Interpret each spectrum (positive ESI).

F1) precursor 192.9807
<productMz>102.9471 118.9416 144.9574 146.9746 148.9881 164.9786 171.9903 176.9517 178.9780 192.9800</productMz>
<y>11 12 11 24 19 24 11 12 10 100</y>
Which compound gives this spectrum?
Mass differences fit CH2O2 to 146.9746. Formula: undetermined. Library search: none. Eluted at 0.8 min.

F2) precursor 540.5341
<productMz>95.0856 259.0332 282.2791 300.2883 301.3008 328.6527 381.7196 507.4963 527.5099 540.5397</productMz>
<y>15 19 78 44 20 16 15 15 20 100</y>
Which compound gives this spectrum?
Ranked ion formulas (unconfirmed): C34H70NO3+ (score 0.10, explains 28%). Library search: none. Eluted at 8.1 min.

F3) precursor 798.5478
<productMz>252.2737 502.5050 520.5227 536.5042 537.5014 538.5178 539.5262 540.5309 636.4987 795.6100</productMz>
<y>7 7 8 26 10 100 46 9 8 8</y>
<ion>"" "" "" "C34H66NO3+" "C38H65O+" "C34H68NO3+" "" "" "C34H71NO7P+" ""</ion>
What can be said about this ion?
Probably PI-Cer 34:0;O3, C40H80NO12P, as [M+H]+. A better scan would help confirm this. Eluted at 9.3 min.

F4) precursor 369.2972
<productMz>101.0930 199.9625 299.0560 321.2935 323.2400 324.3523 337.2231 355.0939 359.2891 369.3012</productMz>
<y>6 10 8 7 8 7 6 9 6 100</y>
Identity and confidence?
Mass differences fit CH4S to 321.2935. Formula: undetermined. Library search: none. Eluted at 9.8 min.

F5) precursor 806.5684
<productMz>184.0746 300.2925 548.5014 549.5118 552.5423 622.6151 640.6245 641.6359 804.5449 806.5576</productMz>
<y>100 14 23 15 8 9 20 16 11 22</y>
<ion>"" "C18H38NO2+" "C35H66NO3+" "" "" "" "" "" "" ""</ion>
What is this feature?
Probably PC 38:6, C46H80NO8P, as [M+H]+. Eluted at 10.6 min.

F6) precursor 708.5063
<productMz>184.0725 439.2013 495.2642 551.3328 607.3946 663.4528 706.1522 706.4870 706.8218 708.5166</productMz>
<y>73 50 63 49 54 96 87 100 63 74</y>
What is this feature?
Mass differences fit C2H7N to 663.4528. Formula: undetermined. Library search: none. Eluted at 12.3 min.

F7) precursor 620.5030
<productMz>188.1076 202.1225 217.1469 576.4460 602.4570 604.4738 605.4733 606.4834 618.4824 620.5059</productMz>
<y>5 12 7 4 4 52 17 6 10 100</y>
<ion>"" "" "" "" "" "C35H67KNO4+ (CH4 lost)" "" "C35H69KNO4+ (CH2 lost)" "" "C36H71KNO4+ (precursor)"</ion>
Identity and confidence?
Best ion formula, uncertain: C36H71KNO4+. This ion alone may not settle the call. Eluted at 12.6 min.

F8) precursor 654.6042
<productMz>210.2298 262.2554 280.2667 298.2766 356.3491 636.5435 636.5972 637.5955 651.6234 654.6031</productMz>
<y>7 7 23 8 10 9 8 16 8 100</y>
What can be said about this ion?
Best ion formula, uncertain: C40H80NO5+. Eluted at 12.8 min.

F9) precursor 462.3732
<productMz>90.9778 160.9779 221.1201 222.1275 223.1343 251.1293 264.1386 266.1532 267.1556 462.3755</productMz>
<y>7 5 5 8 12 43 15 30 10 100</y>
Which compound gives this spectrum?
Ranked ion formulas (unconfirmed): C25H53NO4P+ (score 0.11, explains 67%). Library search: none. Eluted at 13.1 min.

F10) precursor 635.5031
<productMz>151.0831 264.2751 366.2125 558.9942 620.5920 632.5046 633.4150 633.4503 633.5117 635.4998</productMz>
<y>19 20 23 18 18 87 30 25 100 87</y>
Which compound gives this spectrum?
Best ion formula, uncertain: C40H68NaO4+. This ion alone may not settle the call. Some main peaks are unassigned, so the spectrum may be mixed. Eluted at 13.6 min.

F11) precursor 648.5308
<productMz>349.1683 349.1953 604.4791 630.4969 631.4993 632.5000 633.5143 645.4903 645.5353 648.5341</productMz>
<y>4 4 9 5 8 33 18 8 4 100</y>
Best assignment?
Mass differences fit NH3 to 631.4993. Formula: undetermined. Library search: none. Eluted at 13.7 min.

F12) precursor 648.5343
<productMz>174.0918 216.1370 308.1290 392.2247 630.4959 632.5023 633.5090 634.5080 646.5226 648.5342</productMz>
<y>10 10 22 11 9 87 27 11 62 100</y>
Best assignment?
Ranked ion formulas (unconfirmed): C43H70NO3+ (score 0.29, explains 65%); C36H75NO6P+ (score 0.23, explains 69%). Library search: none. Eluted at 14.4 min.

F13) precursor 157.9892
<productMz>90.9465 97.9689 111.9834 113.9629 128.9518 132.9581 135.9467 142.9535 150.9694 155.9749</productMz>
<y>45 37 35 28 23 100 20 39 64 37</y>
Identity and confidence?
Mass differences fit CH2O2 to 111.9834, C2H4O2 to 97.9689. Formula: undetermined. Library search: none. Eluted at 15.0 min.

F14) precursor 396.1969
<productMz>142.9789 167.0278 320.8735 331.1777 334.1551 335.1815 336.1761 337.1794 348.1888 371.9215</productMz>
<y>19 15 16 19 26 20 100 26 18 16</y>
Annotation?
Mass differences fit C2H4O2 to 336.1761. Formula: undetermined. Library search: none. Eluted at 15.0 min.

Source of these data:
Instrument: maXis
Sample metadata: run type: blank; method: reverse phase C18, ESI positive, maXis Impact HD
Title: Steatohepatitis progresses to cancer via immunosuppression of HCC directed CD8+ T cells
